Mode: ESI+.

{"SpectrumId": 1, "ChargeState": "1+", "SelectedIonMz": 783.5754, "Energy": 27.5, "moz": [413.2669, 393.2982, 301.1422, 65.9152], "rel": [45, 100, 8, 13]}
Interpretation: Ion C46H80NaO8+, likely [M+Na]+ of C46H80O8; structure open. This scan alone may not settle the call. Estimated probability 0.78. Eluted at 349 s.
Peaks: 413.2669 = C24H38NaO4+; 393.2982 = C22H42NaO4+; 301.1422 = C16H22NaO4+

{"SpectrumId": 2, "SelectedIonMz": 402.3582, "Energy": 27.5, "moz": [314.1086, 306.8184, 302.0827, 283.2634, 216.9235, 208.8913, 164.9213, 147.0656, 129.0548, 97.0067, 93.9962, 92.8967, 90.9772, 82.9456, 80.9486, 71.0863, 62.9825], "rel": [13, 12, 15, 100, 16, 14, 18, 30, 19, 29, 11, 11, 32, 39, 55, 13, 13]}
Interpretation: Tentative composition C23H48NO4+. This scan alone may not settle the call. Some main peaks are unassigned, so the spectrum may be mixed. Eluted at 349 s.

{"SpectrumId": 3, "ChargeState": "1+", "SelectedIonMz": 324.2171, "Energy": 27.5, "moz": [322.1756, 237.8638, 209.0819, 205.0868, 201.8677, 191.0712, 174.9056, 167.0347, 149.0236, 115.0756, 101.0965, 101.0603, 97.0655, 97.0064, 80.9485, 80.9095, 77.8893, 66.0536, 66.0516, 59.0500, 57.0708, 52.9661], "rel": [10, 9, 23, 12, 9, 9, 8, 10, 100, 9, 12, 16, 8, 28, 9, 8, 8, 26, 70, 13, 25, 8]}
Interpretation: Tentative composition C18H30NO4+. Likely class: Benzene and substituted derivatives. Estimated probability 0.79. Eluted at 350 s.
Peaks: 209.0819 = C11H13O4+; 167.0347 = C8H7O4+; 149.0236 = C8H5O3+; 115.0756 = C6H11O2+; 101.0965 = C6H13O+; 101.0603 = C5H9O2+; 97.0655 = C6H9O+; 59.0500 = C3H7O+; 57.0708 = C4H9+

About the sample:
Source: Homo sapiens
Mass spectrometer: Thermo Q Exactive Orbitrap
Preparation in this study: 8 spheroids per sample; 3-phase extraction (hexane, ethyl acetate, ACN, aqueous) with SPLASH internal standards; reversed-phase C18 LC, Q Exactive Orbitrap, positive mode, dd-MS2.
Strain: TERT-hWA
Method: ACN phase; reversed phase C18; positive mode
Treatment: adipogenic differentiation cocktail
Time: day 0
Extract: ACN phase
Material: Adipocyte spheroids
Data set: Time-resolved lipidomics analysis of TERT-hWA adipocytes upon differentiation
